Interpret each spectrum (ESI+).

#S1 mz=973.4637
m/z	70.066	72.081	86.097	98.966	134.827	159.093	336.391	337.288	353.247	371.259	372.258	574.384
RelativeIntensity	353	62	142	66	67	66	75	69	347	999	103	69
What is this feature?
Low-mass fragments fit 86.097 C5H12N+, 72.081 C4H10N+, 70.066 C4H8N+. Commonly read as 70.066 (proline immonium), though other structures fit. Retention 3.7 min.

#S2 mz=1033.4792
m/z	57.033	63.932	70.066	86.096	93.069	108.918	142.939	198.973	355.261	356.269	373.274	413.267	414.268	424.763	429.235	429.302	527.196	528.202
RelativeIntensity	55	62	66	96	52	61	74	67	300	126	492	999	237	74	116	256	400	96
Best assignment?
Low-mass fragments fit 86.096 C5H12N+, 70.066 C4H8N+, 57.033 C3H5O+. Retention 3.8 min.

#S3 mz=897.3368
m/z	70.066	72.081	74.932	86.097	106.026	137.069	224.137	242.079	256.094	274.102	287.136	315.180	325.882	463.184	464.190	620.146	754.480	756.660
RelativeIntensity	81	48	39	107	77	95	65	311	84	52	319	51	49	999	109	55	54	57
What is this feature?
Low-mass fragments fit 86.097 C5H12N+, 70.066 C4H8N+. Retention 3.8 min.

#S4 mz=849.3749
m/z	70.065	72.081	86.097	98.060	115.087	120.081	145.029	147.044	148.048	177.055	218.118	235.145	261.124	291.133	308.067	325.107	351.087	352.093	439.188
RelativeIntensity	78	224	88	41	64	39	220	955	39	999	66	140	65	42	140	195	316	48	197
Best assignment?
Low-mass fragments fit 115.087 C5H11N2O+, 86.097 C5H12N+, 72.081 C4H10N+, 70.065 C4H8N+. Retention 3.8 min.

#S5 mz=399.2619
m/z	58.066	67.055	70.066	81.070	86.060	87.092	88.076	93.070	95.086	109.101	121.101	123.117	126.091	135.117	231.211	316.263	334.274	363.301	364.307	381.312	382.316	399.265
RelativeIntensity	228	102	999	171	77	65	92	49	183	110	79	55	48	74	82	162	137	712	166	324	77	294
ion	C3H8N+	C5H7+	C4H8N+	C6H9+	C4H8NO+	C4H11N2+	C4H10NO+	C7H9+	C7H11+	C8H13+	C9H13+	C9H15+	C7H12NO+	C10H15+	C17H27+	-	C21H36NO2+	-	-	-	-	C22H36N2NaO3+ precursor
What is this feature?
Tentative composition C22H36N2NaO3+. Another ion of the same compound would help confirm this. Retention 3.9 min.

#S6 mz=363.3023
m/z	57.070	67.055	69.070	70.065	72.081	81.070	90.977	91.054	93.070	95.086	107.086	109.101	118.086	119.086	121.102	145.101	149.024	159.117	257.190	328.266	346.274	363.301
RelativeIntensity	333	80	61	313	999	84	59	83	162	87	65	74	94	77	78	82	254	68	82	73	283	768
ion	C4H9+	C5H7+	C5H9+	C4H8N+	C4H10N+	C6H9+	-	C7H7+	C7H9+	C7H11+	C8H11+	C8H13+	C5H12NO2+	C9H11+	C9H13+	C11H13+	-	C12H15+	-	C22H34NO+	C22H36NO2+	C22H39N2O2+ precursor
Identity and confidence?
Tentative composition C22H39N2O2+. Retention 4.1 min.

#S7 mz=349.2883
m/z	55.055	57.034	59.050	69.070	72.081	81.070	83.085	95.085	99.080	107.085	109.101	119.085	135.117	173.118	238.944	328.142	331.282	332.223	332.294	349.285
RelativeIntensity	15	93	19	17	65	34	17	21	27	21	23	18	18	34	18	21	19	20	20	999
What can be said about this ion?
Low-mass fragments fit 135.117 C10H15+, 119.085 C9H11+, 109.101 C8H13+, 107.085 C8H11+, 95.085 C7H11+, 83.085 C6H11+, 81.070 C6H9+, 72.081 C4H10N+, 69.070 C5H9+, 59.050 C3H7O+, 57.034 C3H5O+, 55.055 C4H7+. Retention 4.2 min.

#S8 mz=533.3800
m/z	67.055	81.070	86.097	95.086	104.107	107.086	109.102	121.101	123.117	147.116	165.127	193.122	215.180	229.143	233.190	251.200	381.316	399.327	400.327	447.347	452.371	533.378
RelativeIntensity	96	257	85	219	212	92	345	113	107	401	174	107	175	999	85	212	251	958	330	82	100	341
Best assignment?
Low-mass fragments fit 147.116 C11H15+, 123.117 C9H15+, 121.101 C9H13+, 109.102 C8H13+, 107.086 C8H11+, 104.107 C5H14NO+, 95.086 C7H11+, 86.097 C5H12N+, 81.070 C6H9+, 67.055 C5H7+. Commonly read as 104.107 (choline), though other structures fit. Retention 4.4 min.

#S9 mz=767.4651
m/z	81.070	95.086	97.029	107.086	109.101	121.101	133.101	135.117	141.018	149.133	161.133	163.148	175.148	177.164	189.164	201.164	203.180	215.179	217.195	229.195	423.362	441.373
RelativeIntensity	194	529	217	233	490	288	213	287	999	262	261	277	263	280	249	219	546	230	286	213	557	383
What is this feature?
Low-mass fragments fit 163.148 C12H19+, 161.133 C12H17+, 149.133 C11H17+, 135.117 C10H15+, 133.101 C10H13+, 121.101 C9H13+, 109.101 C8H13+, 107.086 C8H11+, 95.086 C7H11+, 81.070 C6H9+. Retention 4.5 min.

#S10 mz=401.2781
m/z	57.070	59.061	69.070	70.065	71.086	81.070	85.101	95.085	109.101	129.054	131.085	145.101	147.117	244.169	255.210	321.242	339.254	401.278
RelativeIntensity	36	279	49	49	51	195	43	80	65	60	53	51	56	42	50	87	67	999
ion	C4H9+	C2H7N2+	C5H9+	C4H8N+	C5H11+	C6H9+	C6H13+	C7H11+	C8H13+	C6H9O3+	C10H11+	C11H13+	C11H15+	-	C19H27+	-	C21H34NNaO+•	C22H38N2NaO3+ precursor
Identity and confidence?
Likely formula C22H38N2O3 ([M+Na]+, ion C22H38N2NaO3+). Another ion of the same compound would help confirm this. Retention 4.6 min.

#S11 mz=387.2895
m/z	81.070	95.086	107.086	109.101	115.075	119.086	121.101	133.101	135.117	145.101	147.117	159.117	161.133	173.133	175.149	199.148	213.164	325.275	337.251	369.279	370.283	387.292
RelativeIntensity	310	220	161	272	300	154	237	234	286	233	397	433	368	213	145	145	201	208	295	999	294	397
ion	C6H9+	C7H11+	C8H11+	C8H13+	C6H11O2+	C9H11+	C9H13+	C10H13+	C10H15+	C11H13+	C11H15+	C12H15+	C12H17+	C13H17+	C13H19+	C15H19+	C16H21+	-	C24H33O+	C25H37O2+	-	C25H39O3+ precursor
Best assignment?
[M+H-2H2O]+ of C25H42O5; probably COC(=O)CCC(C)C1CCC2C3C(O)C(O)C4CC(O)CCC4(C)C3CCC12C or a near isomer. Retention 4.6 min.
Chance of each structure: COC(=O)CCC(C)C1CCC2C3C(O)C(O)C4CC(O)CCC4(C)C3CCC12C as [M+H-2H2O]+: 0.23; COC(=O)CCC(C)C1CCC2C3C(O)CC4(O)CC(O)CCC4(C)C3CCC12C as [M+H-2H2O]+: 0.08; COC(=O)CCC(C)C1CCC2C3CC(=O)C4CC(O)CCC4(C)C3CCC12C as [M+H-H2O]+: 0.04; something else: 0.65

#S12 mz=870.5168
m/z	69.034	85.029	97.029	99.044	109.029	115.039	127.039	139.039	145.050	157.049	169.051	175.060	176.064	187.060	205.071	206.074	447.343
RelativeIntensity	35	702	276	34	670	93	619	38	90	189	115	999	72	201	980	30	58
ion	-	C4H5O2+	C5H5O2+	-	C6H5O2+	C5H7O3+	C6H7O3+	-	C6H9O4+	C7H9O4+	C8H9O4+	C7H11O5+	-	C8H11O5+	C8H13O6+	-	-
Which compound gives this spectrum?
Likely formula C45H72O15 ([M+NH4]+, ion C45H76NO15+). A better scan would help confirm this. Retention 4.7 min.

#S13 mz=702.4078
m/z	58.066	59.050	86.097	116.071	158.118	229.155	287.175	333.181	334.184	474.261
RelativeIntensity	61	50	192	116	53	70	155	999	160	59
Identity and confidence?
Low-mass fragments fit 116.071 C5H10NO2+, 86.097 C5H12N+, 59.050 C3H7O+, 58.066 C3H8N+. Retention 4.8 min.

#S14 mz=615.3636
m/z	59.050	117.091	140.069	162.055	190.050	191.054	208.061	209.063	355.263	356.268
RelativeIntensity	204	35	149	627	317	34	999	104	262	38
ion	C3H7O+	-	-	C9H8NO2+	C10H8NO3+	-	C10H10NO4+	-	C24H35O2+	-
Which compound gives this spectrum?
Tentative composition C34H51N2O8+. Retention 4.9 min.

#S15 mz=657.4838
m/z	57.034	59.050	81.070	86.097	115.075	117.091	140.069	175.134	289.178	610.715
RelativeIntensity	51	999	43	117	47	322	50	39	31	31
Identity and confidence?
Low-mass fragments fit 86.097 C5H12N+, 59.050 C3H7O+, 57.034 C3H5O+. Ranked ion formulas (unconfirmed): C39H65N2O6+ (score 0.16, explains 74%). Retention 4.9 min.

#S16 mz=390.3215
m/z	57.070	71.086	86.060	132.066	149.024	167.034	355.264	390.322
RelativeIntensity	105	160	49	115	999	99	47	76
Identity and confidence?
Tentative composition C21H44NO5+. A better scan would help confirm this. Retention 5.0 min.

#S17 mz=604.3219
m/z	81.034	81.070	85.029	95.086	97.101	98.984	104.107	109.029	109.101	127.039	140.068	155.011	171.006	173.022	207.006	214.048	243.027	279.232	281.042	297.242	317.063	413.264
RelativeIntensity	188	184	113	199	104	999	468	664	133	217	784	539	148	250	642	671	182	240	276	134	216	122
ion	C5H5O+	C6H9+	C4H5O2+	C7H11+	C7H13+	-	C5H14NO+	C6H5O2+	C8H13+	C6H7O3+	C5H11NNaO2+	-	-	C8H6NaO3+	-	C10H9NNaO3+	C11H8NaO5+	-	C14H10NaO5+	-	C14H14NaO7+	C24H38NaO4+
Identity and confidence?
Likely formula C34H47NO7 ([M+Na]+, ion C34H47NNaO7+). Another ion of the same compound would help confirm this. Retention 5.0 min.

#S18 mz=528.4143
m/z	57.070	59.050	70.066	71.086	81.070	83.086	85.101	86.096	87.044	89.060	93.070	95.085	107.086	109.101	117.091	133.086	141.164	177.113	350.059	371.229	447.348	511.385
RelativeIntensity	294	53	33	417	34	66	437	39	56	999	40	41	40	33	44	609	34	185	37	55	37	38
ion	C4H9+	C3H7O+	-	C5H11+	-	C6H11+	C6H13+	-	C4H7O2+	C4H9O2+	C7H9+	C7H11+	C8H11+	-	C6H13O2+	C6H13O3+	-	C8H17O4+	-	C16H35O9+	-	-
What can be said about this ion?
[M+NH4]+ of C26H54O9; probably CCCCCCCCCCOCCOCCOCCOCCOCCOCCOCCOCCO or a near isomer. Retention 5.1 min.
Chance of each structure for C26H54O9 [M+NH4]+: CCCCCCCCCCOCCOCCOCCOCCOCCOCCOCCOCCO: 0.70; something else: 0.30

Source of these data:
Species: Mus musculus
Acquired on: QExactive
Study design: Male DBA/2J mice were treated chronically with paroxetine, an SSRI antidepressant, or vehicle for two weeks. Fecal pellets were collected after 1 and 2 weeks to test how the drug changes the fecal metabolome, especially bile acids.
Sample metadata: material: feces; time: 2 weeks; strain: DBA/2J
Title: Mouse Paroxetine administration
Tags: fecal metabolome, paroxetine, mouse
